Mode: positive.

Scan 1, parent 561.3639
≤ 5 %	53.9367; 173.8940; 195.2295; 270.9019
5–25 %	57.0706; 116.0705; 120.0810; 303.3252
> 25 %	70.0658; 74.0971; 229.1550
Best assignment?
Fragments with one fitting formula: 120.0810 C8H10N+, 116.0705 C5H10NO2+. Retention 266 s.

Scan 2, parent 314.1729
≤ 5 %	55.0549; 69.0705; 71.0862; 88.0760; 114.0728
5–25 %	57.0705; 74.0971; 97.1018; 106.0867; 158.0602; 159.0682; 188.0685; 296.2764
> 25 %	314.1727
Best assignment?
[M+Na]+ of C17H25NO3; a weak lead is Phe-C8:0, CCCCCCCC(=O)NC(Cc1ccccc1)C(=O)O or something close to it. Retention 268 s.
Assigned peaks: 55.0549 C4H7+ | 57.0705 C4H9+ | 69.0705 C5H9+ | 71.0862 C5H11+ | 74.0971 C4H12N+ | 88.0760 C4H10NO+ | 97.1018 C7H13+ | 106.0867 C4H12NO2+ | 158.0602 C10H8NO+ | 159.0682 C10H9NO+• | 188.0685 C9H11NNaO2+ | 314.1727 precursor
Possible structures for C17H25NO3 [M+Na]+ (probability): Phe-C8:0, CCCCCCCC(=O)NC(Cc1ccccc1)C(=O)O, p=33% | 3-phenyl-2-(2-propylpentanoylamino)propanoic acid, CCCC(CCC)C(=O)NC(Cc1ccccc1)C(=O)O, p=11% | none of these, p=56%

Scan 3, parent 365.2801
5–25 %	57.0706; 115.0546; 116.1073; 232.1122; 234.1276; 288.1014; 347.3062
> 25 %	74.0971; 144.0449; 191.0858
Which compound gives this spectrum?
Fragments with one fitting formula: 116.1073 C6H14NO+, 115.0546 C9H7+. Retention 269 s.

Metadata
Organism or sample type: Bacillus subtilis
Study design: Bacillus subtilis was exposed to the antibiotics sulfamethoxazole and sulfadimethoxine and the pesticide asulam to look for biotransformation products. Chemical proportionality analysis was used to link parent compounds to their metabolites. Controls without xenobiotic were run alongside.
Run details: treatment: untreated control
Project: ChemProp2-Xenobiotic Metabolism
